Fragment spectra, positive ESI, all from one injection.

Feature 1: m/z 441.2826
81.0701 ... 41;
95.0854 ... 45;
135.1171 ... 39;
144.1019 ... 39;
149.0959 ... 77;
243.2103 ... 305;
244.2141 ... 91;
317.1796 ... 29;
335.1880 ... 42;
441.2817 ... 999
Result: Best ion formula, uncertain: C24H41O7+. This ion alone may not settle the call. It comes off at 4.3 min.
Fragment ions: 81.0701: C6H9+; 95.0854: C7H11+; 135.1171: C10H15+; 149.0959: C10H13O+; 243.2103: C18H27+ loss of C6H14O7; 441.2817: C24H41O7+ precursor

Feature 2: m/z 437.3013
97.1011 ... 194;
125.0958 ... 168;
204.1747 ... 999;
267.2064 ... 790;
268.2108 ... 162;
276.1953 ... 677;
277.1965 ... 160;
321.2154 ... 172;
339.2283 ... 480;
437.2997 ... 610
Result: Best ion formula, uncertain: C24H41N2O5+. It comes off at 4.3 min.
Fragment ions: 97.1011: C7H13+; 125.0958: C8H13O+; 204.1747: C14H22N+; 267.2064: C15H27N2O2+ loss of C9H14O3; 276.1953: C17H26NO2+ loss of C7H15NO3; 321.2154: C18H29N2O3+ loss of C6H12O2; 339.2283: C18H31N2O4+ loss of C6H10O; 437.2997: C24H41N2O5+ precursor

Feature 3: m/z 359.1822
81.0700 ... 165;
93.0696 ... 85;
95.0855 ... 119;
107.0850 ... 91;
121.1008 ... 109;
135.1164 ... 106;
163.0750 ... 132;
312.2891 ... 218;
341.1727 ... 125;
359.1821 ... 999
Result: Ion C19H28NaO5+, likely [M+Na]+ of C19H28O5; structure open. It comes off at 4.3 min.
Fragment ions: 81.0700: C6H9+; 93.0696: C7H9+; 95.0855: C7H11+; 107.0850: C8H11+; 121.1008: C9H13+; 135.1164: C10H15+; 163.0750: C10H11O2+ loss of C9H17NaO3; 341.1727: C19H26NaO4+ loss of H2O; 359.1821: C19H28NaO5+ precursor

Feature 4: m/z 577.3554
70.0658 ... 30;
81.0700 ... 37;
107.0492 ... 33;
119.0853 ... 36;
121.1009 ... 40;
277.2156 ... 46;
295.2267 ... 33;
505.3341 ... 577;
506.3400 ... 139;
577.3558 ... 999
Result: Best ion formula, uncertain: C27H54NaO11+. It comes off at 4.3 min.
Chance of each structure for C27H54O11 [M+Na]+: CCCCCCCCOCCOCCOCCOCCOCCOCCOCCOCCOCCC(=O)O (0.51); none of these (0.49)
Fragment ions: 81.0700: C6H9+; 107.0492: C7H7O+; 119.0853: C9H11+; 121.1009: C9H13+; 277.2156: C18H29O2+; 295.2267: C18H31O3+; 577.3558: C27H54NaO11+ precursor

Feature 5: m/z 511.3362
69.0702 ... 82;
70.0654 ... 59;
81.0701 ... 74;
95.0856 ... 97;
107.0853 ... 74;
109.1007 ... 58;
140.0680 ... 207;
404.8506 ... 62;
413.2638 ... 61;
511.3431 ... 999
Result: Low-mass fragments fit 109.1007 C8H13+, 107.0853 C8H11+, 95.0856 C7H11+, 81.0701 C6H9+, 70.0654 C4H8N+, 69.0702 C5H9+. Possible markers: 70.0654 (proline immonium). It comes off at 4.3 min.

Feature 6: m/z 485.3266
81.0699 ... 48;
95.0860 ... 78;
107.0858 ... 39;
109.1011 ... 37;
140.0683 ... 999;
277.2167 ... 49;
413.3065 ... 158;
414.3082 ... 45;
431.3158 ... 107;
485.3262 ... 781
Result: The ion is C30H45O5+. This scan alone may not settle the call. It comes off at 4.3 min.

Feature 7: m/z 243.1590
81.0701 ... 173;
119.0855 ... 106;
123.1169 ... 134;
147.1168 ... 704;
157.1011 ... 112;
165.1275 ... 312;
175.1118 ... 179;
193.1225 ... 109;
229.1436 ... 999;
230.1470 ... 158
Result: Tentatively the lipid FA 12:2;O2 methyl ester (C13H22O4, [M+H]+). It comes off at 4.4 min.
Fragment ions: 81.0701: C6H9+ loss of C7H14O4; 119.0855: C9H11+ loss of C4H12O4; 123.1169: C9H15+ loss of C4H8O4; 147.1168: C11H15+ loss of C2H8O4; 157.1011: C12H13+ loss of CH10O4; 165.1275: C11H17O+ loss of C2H6O3; 175.1118: C12H15O+ loss of CH8O3; 193.1225: C12H17O2+ loss of CH6O2; 229.1436: C12H21O4+ loss of CH2

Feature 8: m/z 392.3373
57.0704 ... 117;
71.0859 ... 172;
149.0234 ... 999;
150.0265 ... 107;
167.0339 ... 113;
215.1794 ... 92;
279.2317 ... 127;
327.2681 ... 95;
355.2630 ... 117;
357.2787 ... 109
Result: Low-mass fragments fit 71.0859 C5H11+, 57.0704 C4H9+. It comes off at 4.4 min.

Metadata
Organism or sample type: Mus musculus
Acquired on: Q Exactive
Preparation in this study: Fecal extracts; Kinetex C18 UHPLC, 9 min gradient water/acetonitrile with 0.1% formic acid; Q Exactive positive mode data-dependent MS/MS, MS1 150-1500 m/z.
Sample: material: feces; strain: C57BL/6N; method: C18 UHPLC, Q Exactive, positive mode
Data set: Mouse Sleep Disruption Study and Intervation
Tags: Sleep Disruption
